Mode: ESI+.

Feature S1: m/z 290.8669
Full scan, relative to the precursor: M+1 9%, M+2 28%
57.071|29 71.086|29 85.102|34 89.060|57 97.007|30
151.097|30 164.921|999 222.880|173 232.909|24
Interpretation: Reads as inorganic or metal-containing ion. It comes off at 169 s. CE 27.5.

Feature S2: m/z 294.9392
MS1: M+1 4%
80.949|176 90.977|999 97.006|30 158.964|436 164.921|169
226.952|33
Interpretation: Reads as inorganic or metal-containing ion. It comes off at 173 s. CE 27.5.

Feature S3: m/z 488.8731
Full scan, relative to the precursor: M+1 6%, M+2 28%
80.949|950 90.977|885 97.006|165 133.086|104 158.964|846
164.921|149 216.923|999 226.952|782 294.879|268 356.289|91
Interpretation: Reads as inorganic or metal-containing ion. It comes off at 174 s. CE 27.5.

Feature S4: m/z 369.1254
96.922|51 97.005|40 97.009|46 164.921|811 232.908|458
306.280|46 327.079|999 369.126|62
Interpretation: Ion C21H22O4P+, likely [M+H]+ of C21H21O4P; structure open. Some main peaks are unassigned, so the spectrum may be mixed. The spectrum may be mixed. It comes off at 177 s. CE 27.5.

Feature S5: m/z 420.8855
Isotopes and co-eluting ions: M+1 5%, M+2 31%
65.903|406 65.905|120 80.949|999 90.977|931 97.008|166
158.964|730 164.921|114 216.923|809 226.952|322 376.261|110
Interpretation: Reads as inorganic or metal-containing ion. It comes off at 178 s. CE 27.5.

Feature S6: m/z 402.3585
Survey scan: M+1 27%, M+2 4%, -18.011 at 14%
80.949|43 82.946|24 90.977|21 97.006|25 283.264|999(C18H35O2+)
402.358|166(C23H48NO4+ (precursor))
Interpretation: Ion formula probably C23H48NO4+. A better scan would help confirm this. It comes off at 178 s. CE 27.5.

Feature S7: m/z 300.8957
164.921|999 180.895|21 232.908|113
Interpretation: Reads as inorganic or metal-containing ion. The spectrum may be mixed. It comes off at 184 s. CE 27.5.

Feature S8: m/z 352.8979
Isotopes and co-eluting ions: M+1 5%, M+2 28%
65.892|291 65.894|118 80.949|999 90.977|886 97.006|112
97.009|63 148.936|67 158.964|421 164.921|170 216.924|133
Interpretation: Reads as inorganic or metal-containing ion. It comes off at 186 s. CE 27.5.

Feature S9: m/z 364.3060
59.050|73(C3H7O+) 89.060|205 90.977|235 107.071|100(C4H11O3+) 117.055|999(C5H9O3+)
151.097|207(C6H15O4+) 164.921|194 179.092|303(C7H15O5+) 252.051|78 306.852|282
Interpretation: Tentatively methyl 2-[2-(2-dodecoxyethoxy)ethoxy]acetate, CCCCCCCCCCCCOCCOCCOCC(=O)OC or a related isomer (C19H38O5, [M+NH4]+). The spectrum may be mixed. It comes off at 186 s. CE 27.5.
Possible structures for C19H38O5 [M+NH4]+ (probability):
- methyl 2-[2-(2-dodecoxyethoxy)ethoxy]acetate, CCCCCCCCCCCCOCCOCCOCC(=O)OC, p=0.53
- none of these, p=0.47

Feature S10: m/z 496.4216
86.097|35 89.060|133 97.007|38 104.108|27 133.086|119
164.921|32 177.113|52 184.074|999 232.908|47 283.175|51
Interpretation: Fragments with one fitting formula: 133.086 C6H13O3+, 89.060 C4H9O2+. No confident formula. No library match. The spectrum may be mixed. It comes off at 187 s. CE 27.5.

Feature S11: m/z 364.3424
57.071|92(C4H9+) 59.050|107(C3H7O+) 71.086|113(C5H11+) 89.060|285 90.977|378
117.055|999(C5H9O3+) 151.097|347(C6H15O4+) 164.921|176 179.092|302 306.852|300
Interpretation: Ion formula probably C20H46NO4+. A better scan would help confirm this. The spectrum may be mixed. It comes off at 188 s. CE 27.5.
Possible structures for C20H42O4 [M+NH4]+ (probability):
- 2-[2-(2-tetradecoxyethoxy)ethoxy]ethanol, CCCCCCCCCCCCCCOCCOCCOCCO, p=0.28
- none of these, p=0.72

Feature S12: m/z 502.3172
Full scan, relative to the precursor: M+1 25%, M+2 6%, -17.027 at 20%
57.071|118(C4H9+) 97.009|160 111.081|104(C7H11O+) 133.102|999(C10H13+) 149.096|227(C10H13O+)
153.091|151(C9H13O2+) 164.922|120 171.102|299(C9H15O3+) 306.853|123 444.226|231
Interpretation: Likely CCCc1ccc(C2OC(C(O)CO)C3OC(c4ccc(CCC)cc4)OC(CCC)C3O2)cc1 (C29H40O6, [M+NH4]+). It comes off at 192 s. CE 27.5.
Possible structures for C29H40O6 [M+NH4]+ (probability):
- CCCc1ccc(C2OC(C(O)CO)C3OC(c4ccc(CCC)cc4)OC(CCC)C3O2)cc1, p=0.78
- none of these, p=0.22

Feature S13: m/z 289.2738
57.071|548(C4H9+) 66.060|96 66.062|172 71.086|559(C5H11+) 85.102|300(C6H13+)
89.060|113 90.977|999 107.071|237(C4H11O3+) 191.180|529(C14H23+ loss of C3H14O3) 220.935|161
Interpretation: Ion C17H37O3+, likely [M+H]+ of C17H36O3; structure open. Class: Organooxygen compounds. The spectrum may be mixed. It comes off at 198 s. CE 27.5.
Possible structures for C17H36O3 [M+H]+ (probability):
- 2-(2-tridecoxyethoxy)ethanol, CCCCCCCCCCCCCOCCOCCO, p=0.30
- 2-[2-(11-methyldodecoxy)ethoxy]ethanol, CC(C)CCCCCCCCCCOCCOCCO, p=0.04
- none of these, p=0.66

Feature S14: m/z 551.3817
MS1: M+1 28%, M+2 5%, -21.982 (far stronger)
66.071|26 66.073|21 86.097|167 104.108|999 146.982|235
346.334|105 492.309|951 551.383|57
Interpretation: Mass differences fit C3H9N to 492.309. Fragments with one fitting formula: 104.108 C5H14NO+, 86.097 C5H12N+. Possible markers: 104.108 (choline), 86.097 (leucine or isoleucine immonium). No confident formula. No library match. It comes off at 199 s. CE 27.5.

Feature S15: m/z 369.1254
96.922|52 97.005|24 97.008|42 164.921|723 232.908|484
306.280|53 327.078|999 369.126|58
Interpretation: Ion C21H22O4P+, likely [M+H]+ of C21H21O4P; structure open. Some main peaks are unassigned, so the spectrum may be mixed. The spectrum may be mixed. It comes off at 204 s. CE 27.5.

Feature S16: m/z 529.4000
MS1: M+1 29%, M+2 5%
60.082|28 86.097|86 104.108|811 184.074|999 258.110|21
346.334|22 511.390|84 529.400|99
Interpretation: Candidate ion formulas, none certain: C32H53N2O4+ (81% of fragment height). Top candidate: [M+H]+ of C32H52N2O4. Assuming C32H53N2O4+: assigned ions: 511.390 C32H51N2O3+, 104.108 C5H14NO+, 86.097 C5H12N+. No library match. It comes off at 204 s. CE 27.5.

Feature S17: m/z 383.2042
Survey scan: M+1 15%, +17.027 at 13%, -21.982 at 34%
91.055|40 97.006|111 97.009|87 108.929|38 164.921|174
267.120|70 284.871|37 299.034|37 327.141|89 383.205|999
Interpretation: Ion formula probably C18H32NaO7+. It comes off at 206 s. CE 27.5.

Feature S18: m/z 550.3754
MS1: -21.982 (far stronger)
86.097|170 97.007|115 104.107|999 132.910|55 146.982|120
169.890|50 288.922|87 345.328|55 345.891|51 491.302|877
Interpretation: Mass differences fit C3H9N to 491.302. Fragments with one fitting formula: 104.107 C5H14NO+, 86.097 C5H12N+. Possible markers: 104.107 (choline), 86.097 (leucine or isoleucine immonium). No confident formula. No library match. It comes off at 206 s. CE 27.5.

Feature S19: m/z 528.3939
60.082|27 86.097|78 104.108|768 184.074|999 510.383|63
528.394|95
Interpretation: Fragments with one fitting formula: 104.108 C5H14NO+, 86.097 C5H12N+. Possible markers: 104.108 (choline). No confident formula. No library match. It comes off at 207 s. CE 27.5.

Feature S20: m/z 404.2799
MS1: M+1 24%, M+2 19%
66.071|132 80.949|24 97.007|46 164.921|31 341.212|999(C22H29O3+ loss of C2H9NO)
359.221|110 360.200|33 401.270|137
Interpretation: Ion formula probably C24H38NO4+. It comes off at 210 s. CE 27.5.

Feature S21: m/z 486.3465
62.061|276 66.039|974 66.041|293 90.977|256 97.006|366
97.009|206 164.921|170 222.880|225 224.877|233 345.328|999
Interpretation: Mass differences fit C2H8NO4P to 345.328. No confident formula. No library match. It comes off at 212 s. CE 27.5.

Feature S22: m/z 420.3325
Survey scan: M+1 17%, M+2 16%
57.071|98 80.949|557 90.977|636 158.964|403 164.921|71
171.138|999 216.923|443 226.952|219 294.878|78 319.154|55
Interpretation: [M+NH4]+ of C22H42O6; best candidate, uncertain: Triethylene glycol bis(2-ethylhexanoate), CCCCC(CC)C(=O)OCCOCCOCCOC(=O)C(CC)CCCC. Some main peaks are unassigned, so the spectrum may be mixed. It comes off at 214 s. CE 27.5.

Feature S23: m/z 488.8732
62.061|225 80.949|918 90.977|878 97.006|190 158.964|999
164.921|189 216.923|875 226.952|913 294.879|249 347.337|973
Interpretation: Reads as inorganic or metal-containing ion. It comes off at 214 s. CE 27.5.

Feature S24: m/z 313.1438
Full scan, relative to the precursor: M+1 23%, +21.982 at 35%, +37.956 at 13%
57.071|36 59.050|42(C3H7O+) 66.026|44 66.028|33 91.055|999(C7H7+)
149.024|290(C8H5O3+) 159.021|81 191.071|51(C11H11O3+) 209.081|61(C11H13O4+) 215.084|65
Interpretation: Likely Benzyl butyl phthalate, CCCCOC(=O)c1ccccc1C(=O)OCc1ccccc1 or a close isomer (C19H20O4, [M+H]+). Class: Benzene and substituted derivatives. It comes off at 216 s. CE 27.5.
Possible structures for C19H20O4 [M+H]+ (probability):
- Benzyl butyl phthalate, CCCCOC(=O)c1ccccc1C(=O)OCc1ccccc1, p=0.83
- none of these, p=0.17

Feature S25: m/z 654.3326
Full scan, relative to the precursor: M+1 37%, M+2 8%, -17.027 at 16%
65.927|112 97.008|29 147.117|26 337.025|42(C11H15O8P2+) 393.088|51(C15H23O8P2+)
469.118|30 525.181|348(C25H35O8P2+) 581.244|999(C29H43O8P2+ loss of C4H11N) 637.307|252(C33H51O8P2+ loss of NH3) 641.301|24
Interpretation: Ion formula probably C33H54NO8P2+. It comes off at 218 s. CE 27.5.
Possible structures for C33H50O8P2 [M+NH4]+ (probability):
- CC(C)(C)c1ccc(OP2(=O)OCC3(CO2)COP(=O)(Oc2ccc(C(C)(C)C)cc2C(C)(C)C)OC3)c(C(C)(C)C)c1, p=0.33
- none of these, p=0.67

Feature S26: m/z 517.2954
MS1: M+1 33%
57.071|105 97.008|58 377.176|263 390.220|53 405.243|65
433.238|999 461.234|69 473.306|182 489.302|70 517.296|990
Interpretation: Mass differences fit CO2 to 473.306. Candidate ion formulas, none certain: C33H41O5+ (70% of fragment height). Assuming C33H41O5+: main product ions: 489.302 C32H41O4+, 473.306 C32H41O3+, 461.234 C29H33O5+, 433.238 C28H33O4+, 405.243 C27H33O3+, 377.176 C24H25O4+, 57.071 C4H9+. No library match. It comes off at 219 s. CE 27.5.

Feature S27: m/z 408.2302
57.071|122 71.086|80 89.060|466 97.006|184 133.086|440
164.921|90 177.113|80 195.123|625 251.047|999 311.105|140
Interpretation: Fragments with one fitting formula: 133.086 C6H13O3+, 89.060 C4H9O2+. Possible markers: 133.086 (polyethylene glycol unit), 89.060 (polyethylene glycol unit). No confident formula. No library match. The spectrum may be mixed. It comes off at 221 s. CE 27.5.

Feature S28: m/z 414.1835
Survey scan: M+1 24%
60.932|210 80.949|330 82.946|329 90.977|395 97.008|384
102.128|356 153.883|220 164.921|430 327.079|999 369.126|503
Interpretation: Mass differences fit C2H7N to 369.126. Fragments with one fitting formula: 102.128 C6H16N+. No confident formula. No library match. It comes off at 227 s. CE 27.5.

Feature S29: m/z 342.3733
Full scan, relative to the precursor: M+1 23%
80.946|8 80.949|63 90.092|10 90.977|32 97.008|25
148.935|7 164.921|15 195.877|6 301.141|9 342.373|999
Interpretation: Fragments with one fitting formula: 90.092 C4H12NO+. No confident formula. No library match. It comes off at 229 s. CE 27.5.

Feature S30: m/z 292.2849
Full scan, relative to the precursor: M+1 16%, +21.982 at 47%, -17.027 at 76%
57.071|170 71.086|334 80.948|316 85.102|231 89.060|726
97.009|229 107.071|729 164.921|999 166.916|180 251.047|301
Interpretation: Composition C16H38NO3+; not identified further. A better scan would help confirm this. Some main peaks are unassigned, so the spectrum may be mixed. It comes off at 230 s. CE 27.5.

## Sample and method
Species: Homo sapiens
MS platform: Thermo Q Exactive Orbitrap
Sample: treatment: adipogenic differentiation cocktail; extract: ACN phase; method: ACN phase; reversed phase C18; positive mode; material: Adipocyte spheroids; strain: TERT-hWA; time: day 12
Project: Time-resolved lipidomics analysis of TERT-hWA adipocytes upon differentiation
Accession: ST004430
